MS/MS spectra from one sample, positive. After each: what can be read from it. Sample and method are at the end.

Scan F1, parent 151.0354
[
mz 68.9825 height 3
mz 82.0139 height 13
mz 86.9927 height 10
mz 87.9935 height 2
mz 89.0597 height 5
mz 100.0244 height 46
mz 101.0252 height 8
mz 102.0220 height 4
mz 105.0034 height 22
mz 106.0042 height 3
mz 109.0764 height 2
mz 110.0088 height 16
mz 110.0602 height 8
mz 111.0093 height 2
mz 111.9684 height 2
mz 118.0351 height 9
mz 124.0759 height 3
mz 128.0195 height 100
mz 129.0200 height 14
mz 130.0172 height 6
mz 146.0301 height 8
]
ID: Reads as magnesium adduct ion (MgC5H7N2O2+). (p = 0.79). Retention time: 0.6 min.

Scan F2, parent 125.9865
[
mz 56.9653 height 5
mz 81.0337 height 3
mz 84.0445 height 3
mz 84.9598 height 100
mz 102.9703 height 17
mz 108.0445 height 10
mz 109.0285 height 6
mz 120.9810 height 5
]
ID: Reads as calcium adduct ion (CaC3H4NO2+). (p = 0.65). Retention time: 0.6 min.

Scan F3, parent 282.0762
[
mz 73.0288 height 4 ann C3H5O2+
mz 89.0598 height 9
mz 99.9700 height 4
mz 106.0841 height 4
mz 156.0334 height 4
mz 172.8035 height 5
mz 200.2020 height 7
mz 238.0860 height 45 ann C15H12NO2+ (loss of CO2)
mz 239.0896 height 9
mz 267.7216 height 5
mz 282.0764 height 100 ann C16H12NO4+ (precursor)
]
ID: C16H12NO4+; most likely C16H11NO4 as [M+H]+. No structure assigned. This scan alone may not settle the call. (p = 0.76). Retention time: 0.7 min.

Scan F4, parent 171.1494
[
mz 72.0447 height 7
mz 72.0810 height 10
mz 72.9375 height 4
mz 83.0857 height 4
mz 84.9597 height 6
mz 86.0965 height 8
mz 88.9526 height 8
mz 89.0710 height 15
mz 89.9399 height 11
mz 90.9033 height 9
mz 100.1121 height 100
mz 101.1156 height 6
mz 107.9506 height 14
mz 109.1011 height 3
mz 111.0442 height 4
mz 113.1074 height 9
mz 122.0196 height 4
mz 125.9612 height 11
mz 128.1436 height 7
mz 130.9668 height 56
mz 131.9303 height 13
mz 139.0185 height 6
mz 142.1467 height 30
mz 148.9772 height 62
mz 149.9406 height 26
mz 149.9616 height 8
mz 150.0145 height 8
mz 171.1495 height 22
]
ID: C9H19N2O+; most likely C9H18N2O as [M+H]+. No structure assigned. Some main peaks are unassigned, so the spectrum may be mixed. Retention time: 0.7 min.

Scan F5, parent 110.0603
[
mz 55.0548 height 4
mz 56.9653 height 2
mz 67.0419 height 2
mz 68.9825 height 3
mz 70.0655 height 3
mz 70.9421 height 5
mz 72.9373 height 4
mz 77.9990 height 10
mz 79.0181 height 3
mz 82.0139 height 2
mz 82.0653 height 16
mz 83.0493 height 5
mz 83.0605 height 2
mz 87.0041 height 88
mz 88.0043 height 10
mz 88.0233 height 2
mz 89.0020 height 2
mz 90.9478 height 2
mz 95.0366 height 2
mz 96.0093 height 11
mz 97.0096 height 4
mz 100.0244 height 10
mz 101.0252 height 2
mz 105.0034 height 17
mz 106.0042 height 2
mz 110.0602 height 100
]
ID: Best ion formula, uncertain: C6H8NO+. This spectrum alone may not be enough to confirm it. Some main peaks are unassigned, so the spectrum may be mixed. Retention time: 0.7 min.

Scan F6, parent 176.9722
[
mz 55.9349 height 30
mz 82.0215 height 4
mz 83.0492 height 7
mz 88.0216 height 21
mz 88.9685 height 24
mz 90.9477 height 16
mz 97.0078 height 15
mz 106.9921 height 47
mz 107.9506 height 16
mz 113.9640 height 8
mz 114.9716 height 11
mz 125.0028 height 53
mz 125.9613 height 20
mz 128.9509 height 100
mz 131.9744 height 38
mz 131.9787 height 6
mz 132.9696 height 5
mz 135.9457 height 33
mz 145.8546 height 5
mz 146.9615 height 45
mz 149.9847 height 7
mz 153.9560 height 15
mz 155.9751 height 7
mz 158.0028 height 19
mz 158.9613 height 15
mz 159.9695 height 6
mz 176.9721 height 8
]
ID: Likely inorganic or metal-containing ion. (p = 0.80). Retention time: 0.7 min.

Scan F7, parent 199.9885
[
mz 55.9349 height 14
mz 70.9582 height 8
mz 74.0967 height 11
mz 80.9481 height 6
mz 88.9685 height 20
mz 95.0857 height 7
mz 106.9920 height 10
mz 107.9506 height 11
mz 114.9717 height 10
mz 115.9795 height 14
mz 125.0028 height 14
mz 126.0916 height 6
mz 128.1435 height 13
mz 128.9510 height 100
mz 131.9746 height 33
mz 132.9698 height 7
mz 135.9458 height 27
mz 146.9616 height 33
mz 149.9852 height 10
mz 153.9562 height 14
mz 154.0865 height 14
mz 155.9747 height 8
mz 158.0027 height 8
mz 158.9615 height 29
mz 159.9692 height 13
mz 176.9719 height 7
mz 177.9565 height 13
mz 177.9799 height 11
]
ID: Likely inorganic or metal-containing ion. (p = 0.80). Retention time: 0.7 min.

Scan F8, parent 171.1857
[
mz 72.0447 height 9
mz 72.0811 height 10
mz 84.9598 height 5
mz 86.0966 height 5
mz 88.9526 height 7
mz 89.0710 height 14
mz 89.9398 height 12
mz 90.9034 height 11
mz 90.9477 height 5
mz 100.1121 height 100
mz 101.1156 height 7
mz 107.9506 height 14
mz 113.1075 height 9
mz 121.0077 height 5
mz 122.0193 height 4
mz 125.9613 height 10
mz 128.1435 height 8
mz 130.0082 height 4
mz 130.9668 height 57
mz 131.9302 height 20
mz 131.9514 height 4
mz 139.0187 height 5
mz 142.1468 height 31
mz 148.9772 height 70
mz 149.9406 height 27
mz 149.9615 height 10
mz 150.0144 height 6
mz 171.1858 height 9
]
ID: C10H23N2+; most likely C10H22N2 as [M+H]+. No structure assigned. Some main peaks are unassigned, so the spectrum may be mixed. Retention time: 0.6 min.

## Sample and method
Organism: Mus musculus
Instrument: Q Exactive
Material: feces
Title: Mono-Colonized GF Reporter Mice
Keywords: Germ-free, Mouse
Repository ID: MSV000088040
